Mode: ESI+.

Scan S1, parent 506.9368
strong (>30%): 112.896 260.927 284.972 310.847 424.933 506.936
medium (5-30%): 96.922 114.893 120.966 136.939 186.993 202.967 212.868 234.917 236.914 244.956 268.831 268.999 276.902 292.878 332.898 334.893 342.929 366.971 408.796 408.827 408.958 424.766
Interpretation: Reads as inorganic or metal-containing ion. (p = 0.80). Retention time: 22 s.

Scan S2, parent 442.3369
strong (>30%): 425.314 [C21H45O8+ (loss of NH3)] 442.338 [precursor]
medium (5-30%): 59.052 117.091 [C6H13O2+] 175.133 [C9H19O3+] 233.171
weak (<5%): 291.209 382.147 407.318
Interpretation: [M+NH4]+ of C21H44O8; probably PPG (7), CC(O)COC(C)COC(C)COC(C)COC(C)COC(C)COC(C)CO or a near isomer. (p = 0.77). Retention time: 29 s.
Ranked candidates for C21H44O8 [M+NH4]+: PPG (7), CC(O)COC(C)COC(C)COC(C)COC(C)COC(C)COC(C)CO: 0.41; CC(O)COCC(C)OCC(C)OCC(C)OCC(C)OCC(C)OCC(C)O: 0.07; OCCCOCCCOCCCOCCCOCCCOCCCOCCCO: 0.06; something else: 0.46

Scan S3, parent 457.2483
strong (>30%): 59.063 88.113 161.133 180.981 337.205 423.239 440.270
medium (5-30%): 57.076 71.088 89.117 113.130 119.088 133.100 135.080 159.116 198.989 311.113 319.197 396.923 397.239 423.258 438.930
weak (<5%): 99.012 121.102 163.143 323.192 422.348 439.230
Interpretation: By mass alone: 161.133 C12H17+, 159.116 C12H15+. Retention time: 52 s.

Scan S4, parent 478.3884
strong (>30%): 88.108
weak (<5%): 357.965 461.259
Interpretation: Tentative composition C29H52NO4+. A better scan would help confirm this. Retention time: 7 s.

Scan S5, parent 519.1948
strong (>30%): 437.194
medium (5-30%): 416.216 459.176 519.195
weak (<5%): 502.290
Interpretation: Ranked ion formulas (unconfirmed): C23H32N2NaO10+ 0.20. Mass differences fit C2H4O2 to 459.176. Retention time: 47 s.

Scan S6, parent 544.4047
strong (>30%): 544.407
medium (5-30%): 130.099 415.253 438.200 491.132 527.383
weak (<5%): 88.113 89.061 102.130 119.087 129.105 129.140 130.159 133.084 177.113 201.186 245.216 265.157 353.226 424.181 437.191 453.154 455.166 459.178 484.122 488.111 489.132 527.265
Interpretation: Tentative composition C26H58NO10+. This spectrum alone may not be enough to confirm it. Retention time: 45 s.

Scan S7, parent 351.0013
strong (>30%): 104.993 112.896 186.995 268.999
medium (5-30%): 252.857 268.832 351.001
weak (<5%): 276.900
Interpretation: Reads as salt cluster ion (C8H12O8Na5+). (p = 0.88). Retention time: 22 s.

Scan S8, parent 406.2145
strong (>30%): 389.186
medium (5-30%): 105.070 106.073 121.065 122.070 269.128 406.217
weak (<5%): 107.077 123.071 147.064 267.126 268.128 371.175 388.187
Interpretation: Ranked ion formulas (unconfirmed): C24H28N3O3+ 0.32. By mass alone: 121.065 C8H9O+, 105.070 C8H9+. Retention time: 31 s.

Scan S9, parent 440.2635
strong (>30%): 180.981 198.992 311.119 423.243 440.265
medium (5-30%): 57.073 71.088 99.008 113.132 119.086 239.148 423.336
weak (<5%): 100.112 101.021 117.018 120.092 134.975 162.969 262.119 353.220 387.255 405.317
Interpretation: By mass alone: 119.086 C9H11+, 113.132 C8H17+, 99.008 C4H3O3+. Retention time: 52 s.

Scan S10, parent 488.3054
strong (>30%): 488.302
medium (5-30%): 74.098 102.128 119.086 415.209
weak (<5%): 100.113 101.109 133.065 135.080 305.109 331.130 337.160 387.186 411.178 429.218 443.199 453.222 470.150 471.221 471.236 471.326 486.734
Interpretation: By mass alone: 119.086 C9H11+, 102.128 C6H16N+. Retention time: 44 s.

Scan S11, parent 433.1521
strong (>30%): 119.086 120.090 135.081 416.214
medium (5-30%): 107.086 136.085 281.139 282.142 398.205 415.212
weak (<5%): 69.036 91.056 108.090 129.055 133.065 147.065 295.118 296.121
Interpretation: By mass alone: 135.081 C9H11O+, 119.086 C9H11+, 107.086 C8H11+. Retention time: 34 s.

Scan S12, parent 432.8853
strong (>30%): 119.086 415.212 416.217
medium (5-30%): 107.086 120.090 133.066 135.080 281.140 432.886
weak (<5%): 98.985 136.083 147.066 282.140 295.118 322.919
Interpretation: By mass alone: 119.086 C9H11+, 107.086 C8H11+. Retention time: 49 s.

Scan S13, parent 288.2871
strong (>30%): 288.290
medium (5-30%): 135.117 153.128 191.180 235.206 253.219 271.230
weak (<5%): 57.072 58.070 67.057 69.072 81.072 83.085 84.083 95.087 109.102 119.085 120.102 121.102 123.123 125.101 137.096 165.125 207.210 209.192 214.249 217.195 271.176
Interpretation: No annotation. Retention time: 46 s.

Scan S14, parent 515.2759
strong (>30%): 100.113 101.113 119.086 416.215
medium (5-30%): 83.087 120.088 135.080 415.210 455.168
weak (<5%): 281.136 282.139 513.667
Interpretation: By mass alone: 119.086 C9H11+, 100.113 C6H14N+. Retention time: 32 s.

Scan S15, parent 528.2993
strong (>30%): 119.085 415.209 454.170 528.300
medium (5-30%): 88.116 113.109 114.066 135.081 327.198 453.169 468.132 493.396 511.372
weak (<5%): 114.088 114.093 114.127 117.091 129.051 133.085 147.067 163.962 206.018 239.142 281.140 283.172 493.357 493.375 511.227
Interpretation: By mass alone: 135.081 C9H11O+, 119.085 C9H11+, 114.066 C4H8N3O+. Retention time: 34 s.

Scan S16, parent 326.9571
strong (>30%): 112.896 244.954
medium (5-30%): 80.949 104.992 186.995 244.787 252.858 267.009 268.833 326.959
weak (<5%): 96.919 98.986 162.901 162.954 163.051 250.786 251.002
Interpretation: Reads as inorganic or metal-containing ion. (p = 0.80). Retention time: 22 s.

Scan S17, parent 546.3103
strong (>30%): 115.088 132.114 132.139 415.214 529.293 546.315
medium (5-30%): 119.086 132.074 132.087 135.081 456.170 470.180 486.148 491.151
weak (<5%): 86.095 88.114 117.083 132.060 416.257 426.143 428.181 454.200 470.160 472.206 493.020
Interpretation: By mass alone: 135.081 C9H11O+, 132.139 C7H18NO+, 132.114 C5H14N3O+, 119.086 C9H11+. Retention time: 38 s.

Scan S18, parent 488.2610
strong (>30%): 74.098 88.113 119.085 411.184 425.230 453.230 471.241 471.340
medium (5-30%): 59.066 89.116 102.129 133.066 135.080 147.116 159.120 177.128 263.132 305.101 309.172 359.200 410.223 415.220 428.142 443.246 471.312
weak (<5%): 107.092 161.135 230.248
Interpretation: By mass alone: 119.085 C9H11+, 88.113 C5H14N+. Retention time: 55 s.

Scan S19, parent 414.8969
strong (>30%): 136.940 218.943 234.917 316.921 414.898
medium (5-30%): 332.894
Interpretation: Reads as inorganic or metal-containing ion. (p = 0.80). Retention time: 24 s.

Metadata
Species: Rattus norvegicus
This injection: treatment: untrained control; sex: Male; time: 14 week of age; strain: high capacity runner (HCR); method: RP LC-QTOF; material: plasma
Study: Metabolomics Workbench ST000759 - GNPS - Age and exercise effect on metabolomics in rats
